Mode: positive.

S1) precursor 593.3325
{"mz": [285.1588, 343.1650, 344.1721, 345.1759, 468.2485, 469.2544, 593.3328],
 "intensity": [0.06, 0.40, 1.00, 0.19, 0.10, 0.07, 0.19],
 "label": ["C17H21N2O2+", "C19H23N2O4+", "C19H24N2O4+•", "", "C26H34N3O5+", "", "C33H45N4O6+ (precursor)"]}
Assignment: C33H45N4O6+; most likely C33H44N4O6 as [M+H]+. No structure assigned. Likely class: Tetrapyrroles and derivatives. Estimated probability 0.74. Observed at 3.2 min.
Possible structures for C33H44N4O6 [M+H]+ (probability): 0.16 CCC1=C(C)C(Cc2[nH]c(C=C3N=C(CC4NC(=O)C(C)C4CC)C(C)=C3CCC(=O)O)c(CCC(=O)O)c2C)NC1=O (in silico); 0.84 other

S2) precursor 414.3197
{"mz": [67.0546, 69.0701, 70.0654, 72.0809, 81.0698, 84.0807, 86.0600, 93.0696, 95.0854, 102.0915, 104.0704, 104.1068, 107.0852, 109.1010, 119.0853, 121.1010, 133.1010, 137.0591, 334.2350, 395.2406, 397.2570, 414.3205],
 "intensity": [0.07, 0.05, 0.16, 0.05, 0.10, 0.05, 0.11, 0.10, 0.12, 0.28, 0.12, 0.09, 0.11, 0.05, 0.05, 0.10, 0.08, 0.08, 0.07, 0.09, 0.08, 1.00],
 "label": ["C5H7+", "C5H9+", "C4H8N+", "C4H10N+", "C6H9+", "C5H10N+", "C4H8NO+", "C7H9+", "C7H11+", "C5H12NO+", "C4H10NO2+", "C5H14NO+", "C8H11+", "C8H13+", "C9H11+", "", "C10H13+", "C8H9O2+", "", "", "", "C23H44NO5+ (precursor)"]}
Assignment: Tentative composition C23H44NO5+. Estimated probability 0.50. Observed at 3.3 min.

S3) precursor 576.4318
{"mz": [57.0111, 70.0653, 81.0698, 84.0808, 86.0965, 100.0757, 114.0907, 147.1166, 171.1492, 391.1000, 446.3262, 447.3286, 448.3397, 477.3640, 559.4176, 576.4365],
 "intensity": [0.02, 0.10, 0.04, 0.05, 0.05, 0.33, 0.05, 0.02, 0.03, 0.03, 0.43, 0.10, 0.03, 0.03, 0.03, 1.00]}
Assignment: Low-mass fragments fit 171.1492 C9H19N2O+, 86.0965 C5H12N+, 84.0808 C5H10N+, 81.0698 C6H9+, 70.0653 C4H8N+. No confident formula. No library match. Observed at 3.3 min.

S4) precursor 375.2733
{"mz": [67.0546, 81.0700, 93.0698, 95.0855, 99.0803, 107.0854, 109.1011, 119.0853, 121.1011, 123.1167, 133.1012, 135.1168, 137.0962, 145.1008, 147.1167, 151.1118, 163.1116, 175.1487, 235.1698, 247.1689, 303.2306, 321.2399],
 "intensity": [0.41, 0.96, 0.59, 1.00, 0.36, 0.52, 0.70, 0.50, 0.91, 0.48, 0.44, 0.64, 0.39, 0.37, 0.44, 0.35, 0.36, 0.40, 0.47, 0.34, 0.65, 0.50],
 "label": ["C5H7+", "C6H9+", "C7H9+", "C7H11+", "C6H11O+", "C8H11+", "C8H13+", "C9H11+", "", "C9H15+", "C10H13+", "C10H15+", "C9H13O+", "C11H13+", "C11H15+", "C10H15O+", "C11H15O+", "C13H19+", "", "", "C20H31O2+ (H8O4 lost)", ""]}
Assignment: C20H39O6+; most likely C20H38O6 as [M+H]+. No structure assigned. Estimated probability 0.83. Observed at 3.3 min.

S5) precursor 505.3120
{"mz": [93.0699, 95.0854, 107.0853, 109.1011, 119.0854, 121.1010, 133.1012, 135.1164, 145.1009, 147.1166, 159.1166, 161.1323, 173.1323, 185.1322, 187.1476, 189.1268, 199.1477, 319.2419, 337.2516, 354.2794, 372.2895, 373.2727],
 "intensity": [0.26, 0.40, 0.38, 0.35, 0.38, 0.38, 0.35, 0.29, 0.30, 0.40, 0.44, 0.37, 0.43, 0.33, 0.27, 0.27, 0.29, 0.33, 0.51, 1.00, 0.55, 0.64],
 "label": ["C7H9+", "C7H11+", "C8H11+", "C8H13+", "C9H11+", "", "C10H13+", "C10H15+", "C11H13+", "C11H15+", "C12H15+", "C12H17+", "C13H17+", "C14H17+", "C14H19+", "C13H17O+", "C15H19+", "", "C24H33O+", "", "", "C24H37O3+"]}
Assignment: C29H45O7+; most likely C29H44O7 as [M+H]+. No structure assigned. This scan alone may not settle the call. Estimated probability 0.84. Observed at 3.4 min.

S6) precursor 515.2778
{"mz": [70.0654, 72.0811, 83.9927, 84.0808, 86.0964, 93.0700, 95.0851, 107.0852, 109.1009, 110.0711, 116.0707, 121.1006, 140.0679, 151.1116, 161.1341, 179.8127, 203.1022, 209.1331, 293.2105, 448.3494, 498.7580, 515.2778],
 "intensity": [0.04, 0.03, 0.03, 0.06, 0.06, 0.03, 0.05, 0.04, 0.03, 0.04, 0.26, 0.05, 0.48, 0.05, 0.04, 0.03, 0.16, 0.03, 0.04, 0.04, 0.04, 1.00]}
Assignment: Low-mass fragments fit 116.0707 C5H10NO2+, 110.0711 C5H8N3+, 109.1009 C8H13+, 107.0852 C8H11+, 95.0851 C7H11+, 93.0700 C7H9+, 86.0964 C5H12N+, 84.0808 C5H10N+, 72.0811 C4H10N+, 70.0654 C4H8N+. No confident formula. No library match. Observed at 3.4 min.

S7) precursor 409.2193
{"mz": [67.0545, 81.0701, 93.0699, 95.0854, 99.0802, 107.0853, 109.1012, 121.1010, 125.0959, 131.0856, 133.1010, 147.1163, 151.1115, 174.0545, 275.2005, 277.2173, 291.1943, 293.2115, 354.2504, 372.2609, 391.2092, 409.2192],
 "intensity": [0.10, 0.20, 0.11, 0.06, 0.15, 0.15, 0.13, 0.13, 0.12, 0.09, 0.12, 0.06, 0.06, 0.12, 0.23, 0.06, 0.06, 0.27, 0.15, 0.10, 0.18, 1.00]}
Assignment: Losses from the precursor: H2O to 391.2092. Low-mass fragments fit 147.1163 C11H15+, 133.1010 C10H13+, 131.0856 C10H11+, 109.1012 C8H13+, 107.0853 C8H11+, 95.0854 C7H11+, 93.0699 C7H9+, 81.0701 C6H9+, 67.0545 C5H7+. No confident formula. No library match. Observed at 3.4 min.

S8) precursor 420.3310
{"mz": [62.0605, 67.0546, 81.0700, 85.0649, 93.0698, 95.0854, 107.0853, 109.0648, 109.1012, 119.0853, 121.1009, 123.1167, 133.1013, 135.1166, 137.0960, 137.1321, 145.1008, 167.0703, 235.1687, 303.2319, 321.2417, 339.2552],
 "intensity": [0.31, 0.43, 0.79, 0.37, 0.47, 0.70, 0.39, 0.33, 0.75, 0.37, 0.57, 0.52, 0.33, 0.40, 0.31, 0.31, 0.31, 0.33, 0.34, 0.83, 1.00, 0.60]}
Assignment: Tentative formulas, best first: C22H46NO6+ (90% of fragment height). If C22H46NO6+: fragment formulas: 321.2417 C20H33O3+, 303.2319 C20H31O2+, 167.0703 C9H11O3+, 145.1008 C11H13+, 137.1321 C10H17+, 137.0960 C9H13O+, 135.1166 C10H15+, 133.1013 C10H13+, 123.1167 C9H15+, 119.0853 C9H11+, 109.1012 C8H13+, 109.0648 C7H9O+, 107.0853 C8H11+, 95.0854 C7H11+, 93.0698 C7H9+, 85.0649 C5H9O+, 81.0700 C6H9+, 67.0546 C5H7+. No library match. Observed at 3.3 min.

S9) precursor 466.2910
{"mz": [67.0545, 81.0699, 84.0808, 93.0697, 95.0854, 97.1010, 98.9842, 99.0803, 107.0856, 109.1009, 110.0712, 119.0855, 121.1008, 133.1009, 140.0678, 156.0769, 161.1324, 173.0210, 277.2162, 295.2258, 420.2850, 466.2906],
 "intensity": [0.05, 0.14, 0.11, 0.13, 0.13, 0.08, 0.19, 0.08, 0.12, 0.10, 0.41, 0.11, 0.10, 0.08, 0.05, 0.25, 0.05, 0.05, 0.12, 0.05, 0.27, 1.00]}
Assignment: Losses from the precursor: CH2O2 to 420.2850. Tentative formulas, best first: C24H40N3O6+ (90% of fragment height). The first would be C24H39N3O6 as [M+H]+. If C24H40N3O6+: fragment formulas: 420.2850 C23H38N3O4+, 295.2258 C18H31O3+, 277.2162 C18H29O2+, 161.1324 C12H17+, 156.0769 C6H10N3O2+, 133.1009 C10H13+, 119.0855 C9H11+, 110.0712 C5H8N3+, 109.1009 C8H13+, 107.0856 C8H11+, 99.0803 C6H11O+, 97.1010 C7H13+, 95.0854 C7H11+, 93.0697 C7H9+, 84.0808 C5H10N+, 81.0699 C6H9+, 67.0545 C5H7+. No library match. Observed at 3.3 min.

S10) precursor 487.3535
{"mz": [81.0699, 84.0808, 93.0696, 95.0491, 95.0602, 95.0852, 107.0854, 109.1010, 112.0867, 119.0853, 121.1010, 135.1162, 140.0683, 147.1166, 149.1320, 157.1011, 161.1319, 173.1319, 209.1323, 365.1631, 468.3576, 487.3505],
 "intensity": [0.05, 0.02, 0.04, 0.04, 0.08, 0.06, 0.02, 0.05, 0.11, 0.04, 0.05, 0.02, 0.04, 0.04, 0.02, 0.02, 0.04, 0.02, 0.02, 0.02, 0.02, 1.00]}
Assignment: Low-mass fragments fit 173.1319 C13H17+, 161.1319 C12H17+, 157.1011 C12H13+, 149.1320 C11H17+, 147.1166 C11H15+, 135.1162 C10H15+, 119.0853 C9H11+, 112.0867 C5H10N3+, 109.1010 C8H13+, 107.0854 C8H11+, 95.0852 C7H11+, 95.0602 C5H7N2+, 93.0696 C7H9+, 84.0808 C5H10N+, 81.0699 C6H9+. No confident formula. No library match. Observed at 3.4 min.

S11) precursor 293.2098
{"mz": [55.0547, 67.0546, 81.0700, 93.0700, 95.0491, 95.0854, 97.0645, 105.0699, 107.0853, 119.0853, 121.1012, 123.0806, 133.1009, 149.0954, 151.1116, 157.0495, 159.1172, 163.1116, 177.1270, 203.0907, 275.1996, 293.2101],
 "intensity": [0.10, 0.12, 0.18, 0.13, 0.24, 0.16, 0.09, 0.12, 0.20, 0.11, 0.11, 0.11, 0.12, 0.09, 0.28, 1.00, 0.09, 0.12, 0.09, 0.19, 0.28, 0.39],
 "label": ["C4H7+", "C5H7+", "C6H9+", "C7H9+", "C6H7O+", "C7H11+", "C6H9O+", "C8H9+", "C8H11+", "C9H11+", "", "C8H11O+", "C10H13+", "C10H13O+", "C10H15O+", "", "C12H15+", "C11H15O+", "C12H17O+", "", "C18H27O2+ (H2O lost)", "C18H29O3+ (precursor)"]}
Assignment: Composition C18H29O3+; not identified further. This scan alone may not settle the call. Estimated probability 0.98. Observed at 3.4 min.

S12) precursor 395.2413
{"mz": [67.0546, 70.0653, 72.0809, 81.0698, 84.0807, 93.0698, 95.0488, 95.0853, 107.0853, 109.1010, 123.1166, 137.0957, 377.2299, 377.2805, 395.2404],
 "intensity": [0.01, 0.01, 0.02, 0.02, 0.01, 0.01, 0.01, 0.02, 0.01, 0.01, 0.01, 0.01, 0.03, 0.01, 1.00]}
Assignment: Losses from the precursor: H2O to 377.2299. Low-mass fragments fit 123.1166 C9H15+, 109.1010 C8H13+, 107.0853 C8H11+, 95.0853 C7H11+, 93.0698 C7H9+, 84.0807 C5H10N+, 81.0698 C6H9+, 72.0809 C4H10N+, 70.0653 C4H8N+, 67.0546 C5H7+. Tentative formulas, best first: C17H36ClN4O4+ (92% of fragment height); C21H32N4NaO2+ (92% of fragment height). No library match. Observed at 3.3 min.

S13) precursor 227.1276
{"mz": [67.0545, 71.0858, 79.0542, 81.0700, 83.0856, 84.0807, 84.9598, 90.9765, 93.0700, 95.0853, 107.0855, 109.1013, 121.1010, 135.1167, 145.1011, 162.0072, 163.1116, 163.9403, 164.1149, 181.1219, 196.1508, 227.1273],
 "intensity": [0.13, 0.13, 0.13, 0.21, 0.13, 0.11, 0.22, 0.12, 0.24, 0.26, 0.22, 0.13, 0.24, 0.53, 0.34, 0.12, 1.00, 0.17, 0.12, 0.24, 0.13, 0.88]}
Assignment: Losses from the precursor: CH2O2 to 181.1219, CH2O2 + H2O to 163.1116, C5H8O4 to 95.0853, C6H10O4 to 81.0700. Low-mass fragments fit 135.1167 C10H15+, 109.1013 C8H13+, 107.0855 C8H11+, 95.0853 C7H11+, 93.0700 C7H9+, 84.0807 C5H10N+, 83.0856 C6H11+, 81.0700 C6H9+, 79.0542 C6H7+, 71.0858 C5H11+, 67.0545 C5H7+. No confident formula. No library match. Observed at 3.4 min.

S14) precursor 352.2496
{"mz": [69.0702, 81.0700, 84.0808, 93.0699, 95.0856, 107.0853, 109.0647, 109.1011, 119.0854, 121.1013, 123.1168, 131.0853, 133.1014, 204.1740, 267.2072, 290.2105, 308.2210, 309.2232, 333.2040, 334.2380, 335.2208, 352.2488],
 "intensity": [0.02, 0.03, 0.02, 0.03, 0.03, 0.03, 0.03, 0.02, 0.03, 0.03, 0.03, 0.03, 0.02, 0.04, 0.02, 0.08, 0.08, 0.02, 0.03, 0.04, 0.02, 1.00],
 "label": ["C5H9+", "C6H9+", "C5H10N+", "C7H9+", "C7H11+", "C8H11+", "C7H9O+", "C8H13+", "C9H11+", "", "C9H15+", "C10H11+", "C10H13+", "C14H22N+", "", "C18H28NO2+ (C2H6O2 lost)", "C18H30NO3+ (C2H4O lost)", "", "", "C20H32NO3+ (H2O lost)", "C20H31O4+ (NH3 lost)", "C20H34NO4+ (precursor)"]}
Assignment: Tentative composition C20H34NO4+. Estimated probability 0.57. Observed at 3.3 min.

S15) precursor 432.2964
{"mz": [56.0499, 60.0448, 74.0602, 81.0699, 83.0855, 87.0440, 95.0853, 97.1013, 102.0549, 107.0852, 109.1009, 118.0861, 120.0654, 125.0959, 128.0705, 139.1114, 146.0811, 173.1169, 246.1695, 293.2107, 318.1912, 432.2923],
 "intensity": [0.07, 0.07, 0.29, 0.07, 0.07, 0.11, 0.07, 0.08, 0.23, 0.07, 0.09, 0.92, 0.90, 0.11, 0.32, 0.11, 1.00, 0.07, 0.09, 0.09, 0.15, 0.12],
 "label": ["C3H6N+", "C2H6NO+", "C3H8NO+", "C6H9+", "C6H11+", "C4H7O2+", "C7H11+", "C7H13+", "C4H8NO2+", "C8H11+", "C8H13+", "C5H12NO2+", "C4H10NO3+", "C8H13O+", "C6H10NO2+", "C9H15O+", "C6H12NO3+", "C9H17O3+", "C12H24NO4+", "", "C15H28NO6+", "C22H42NO7+ (precursor)"]}
Assignment: Tentative composition C22H42NO7+. This scan alone may not settle the call. Estimated probability 0.53. Observed at 3.4 min.

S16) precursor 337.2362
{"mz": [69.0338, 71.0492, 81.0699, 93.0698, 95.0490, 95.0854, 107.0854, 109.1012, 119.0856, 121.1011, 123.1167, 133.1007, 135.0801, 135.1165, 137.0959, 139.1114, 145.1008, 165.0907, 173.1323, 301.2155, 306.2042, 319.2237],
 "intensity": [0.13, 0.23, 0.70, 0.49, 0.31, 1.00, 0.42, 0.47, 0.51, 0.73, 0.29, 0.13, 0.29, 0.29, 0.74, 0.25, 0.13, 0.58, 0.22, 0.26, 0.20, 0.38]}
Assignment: Losses from the precursor: 2 H2O to 301.2155. Low-mass fragments fit 173.1323 C13H17+, 145.1008 C11H13+, 135.1165 C10H15+, 133.1007 C10H13+, 123.1167 C9H15+, 119.0856 C9H11+, 109.1012 C8H13+, 107.0854 C8H11+, 95.0854 C7H11+, 93.0698 C7H9+, 81.0699 C6H9+, 71.0492 C4H7O+, 69.0338 C4H5O+. No confident formula. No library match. Observed at 3.4 min.

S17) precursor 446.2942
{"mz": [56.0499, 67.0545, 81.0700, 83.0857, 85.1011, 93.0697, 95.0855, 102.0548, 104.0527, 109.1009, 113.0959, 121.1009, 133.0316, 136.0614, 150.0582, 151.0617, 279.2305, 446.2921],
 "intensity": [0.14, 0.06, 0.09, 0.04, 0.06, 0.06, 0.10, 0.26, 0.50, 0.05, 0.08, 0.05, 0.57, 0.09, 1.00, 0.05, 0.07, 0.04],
 "label": ["C3H6N+", "C5H7+", "C6H9+", "C6H11+", "C6H13+", "C7H9+", "C7H11+", "C4H8NO2+", "C4H10NS+", "C8H13+", "C7H13O+", "", "C5H9O2S+", "", "C5H12NO2S+", "", "C18H31O2+", "C23H44NO5S+ (precursor)"]}
Assignment: Tentative composition C23H44NO5S+. This scan alone may not settle the call. Estimated probability 0.72. Observed at 3.3 min.

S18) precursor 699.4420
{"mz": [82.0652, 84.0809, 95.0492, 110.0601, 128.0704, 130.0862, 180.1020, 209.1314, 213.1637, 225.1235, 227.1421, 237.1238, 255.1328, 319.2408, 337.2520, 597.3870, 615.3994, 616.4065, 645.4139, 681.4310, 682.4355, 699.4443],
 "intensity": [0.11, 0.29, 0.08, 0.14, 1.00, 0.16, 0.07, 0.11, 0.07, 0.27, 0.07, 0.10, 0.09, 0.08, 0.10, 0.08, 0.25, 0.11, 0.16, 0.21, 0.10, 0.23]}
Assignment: Losses from the precursor: H2O to 681.4310. Low-mass fragments fit 130.0862 C6H12NO2+, 110.0601 C6H8NO+, 95.0492 C6H7O+, 84.0809 C5H10N+, 82.0652 C5H8N+. Tentative formulas, best first: C36H63N2O11+ (100% of fragment height). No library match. Observed at 3.3 min.

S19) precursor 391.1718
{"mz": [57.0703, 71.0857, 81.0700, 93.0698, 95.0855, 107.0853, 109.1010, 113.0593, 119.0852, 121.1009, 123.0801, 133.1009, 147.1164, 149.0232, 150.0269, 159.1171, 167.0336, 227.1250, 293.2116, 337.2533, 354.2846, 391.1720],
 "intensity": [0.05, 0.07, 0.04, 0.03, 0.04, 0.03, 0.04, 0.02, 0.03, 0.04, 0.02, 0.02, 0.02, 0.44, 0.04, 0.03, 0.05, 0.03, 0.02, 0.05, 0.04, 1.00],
 "label": ["C4H9+", "C5H11+", "C6H9+", "C7H9+", "C7H11+", "C8H11+", "C8H13+", "C6H9O2+", "C9H11+", "", "C8H11O+", "C10H13+", "C11H15+", "C8H5O3+", "", "C12H15+", "C8H7O4+", "C10H20NaO4+", "", "", "", "C19H28NaO7+ (precursor)"]}
Assignment: C19H28NaO7+; most likely C19H28O7 as [M+Na]+. No structure assigned. Another ion of the same compound would help confirm this. Estimated probability 0.76. Observed at 3.4 min.

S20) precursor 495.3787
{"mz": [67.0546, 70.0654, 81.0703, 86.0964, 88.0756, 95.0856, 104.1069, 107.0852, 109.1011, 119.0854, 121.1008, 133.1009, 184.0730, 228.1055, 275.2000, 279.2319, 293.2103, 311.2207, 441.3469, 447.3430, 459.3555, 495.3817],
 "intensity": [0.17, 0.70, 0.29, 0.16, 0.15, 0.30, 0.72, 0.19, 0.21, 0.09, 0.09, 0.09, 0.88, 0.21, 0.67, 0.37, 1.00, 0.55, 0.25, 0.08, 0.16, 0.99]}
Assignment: Losses from the precursor: 3 H2O to 441.3469. Low-mass fragments fit 133.1009 C10H13+, 119.0854 C9H11+, 109.1011 C8H13+, 107.0852 C8H11+, 104.1069 C5H14NO+, 95.0856 C7H11+, 88.0756 C4H10NO+, 86.0964 C5H12N+, 81.0703 C6H9+, 70.0654 C4H8N+, 67.0546 C5H7+. No confident formula. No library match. Observed at 3.4 min.

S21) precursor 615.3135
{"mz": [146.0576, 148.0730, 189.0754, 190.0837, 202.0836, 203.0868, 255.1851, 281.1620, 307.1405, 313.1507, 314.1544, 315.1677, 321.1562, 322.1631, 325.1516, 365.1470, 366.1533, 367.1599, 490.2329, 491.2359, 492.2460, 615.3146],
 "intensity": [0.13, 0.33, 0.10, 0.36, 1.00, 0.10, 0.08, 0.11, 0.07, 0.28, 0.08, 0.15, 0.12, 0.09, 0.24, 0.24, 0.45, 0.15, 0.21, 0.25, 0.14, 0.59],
 "label": ["C7H9NNaO+", "C7H11NNaO+", "", "C9H13NNaO2+", "C10H13NNaO2+", "", "C17H23N2+", "", "", "", "", "", "", "", "", "", "", "", "", "C26H34N3NaO5+•", "", "C33H44N4NaO6+ (precursor)"]}
Assignment: Tentatively Urobilinogen, CCC1=C(C)C(Cc2[nH]c(Cc3[nH]c(CC4NC(=O)C(C)=C4CC)c(C)c3CCC(=O)O)c(CCC(=O)O)c2C)NC1=O (C33H44N4O6, [M+Na]+). Likely class: Tetrapyrroles and derivatives. Estimated probability 0.64. Observed at 3.2 min.
Possible structures for C33H44N4O6 [M+Na]+ (probability): 0.64 Urobilinogen, CCC1=C(C)C(Cc2[nH]c(Cc3[nH]c(CC4NC(=O)C(C)=C4CC)c(C)c3CCC(=O)O)c(CCC(=O)O)c2C)NC1=O; 0.04 CCC1=C(C)C(Cc2[nH]c(Cc3[nH]c(CC4NC(=O)C(CC)=C4C)c(C)c3CCC(=O)O)c(CCC(=O)O)c2C)NC1=O; 0.32 other

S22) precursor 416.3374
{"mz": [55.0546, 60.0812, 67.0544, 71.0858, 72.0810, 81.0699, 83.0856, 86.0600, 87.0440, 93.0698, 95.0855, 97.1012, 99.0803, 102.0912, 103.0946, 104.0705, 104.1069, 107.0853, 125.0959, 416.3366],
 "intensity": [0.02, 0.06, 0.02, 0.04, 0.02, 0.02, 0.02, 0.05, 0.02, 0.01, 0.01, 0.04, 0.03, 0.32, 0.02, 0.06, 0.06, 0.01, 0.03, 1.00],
 "label": ["C4H7+", "C3H10N+", "C5H7+", "C5H11+", "C4H10N+", "C6H9+", "C6H11+", "C4H8NO+", "C4H7O2+", "C7H9+", "C7H11+", "C7H13+", "C6H11O+", "C5H12NO+", "", "C4H10NO2+", "C5H14NO+", "C8H11+", "C8H13O+", "C23H46NO5+ (precursor)"]}
Assignment: Tentative composition C23H46NO5+. Estimated probability 0.85. Observed at 3.4 min.

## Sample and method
Species: Mus musculus
Mass spectrometer: Q Exactive
Run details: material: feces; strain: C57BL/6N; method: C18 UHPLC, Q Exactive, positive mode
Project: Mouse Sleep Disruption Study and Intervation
Tags: Sleep Disruption
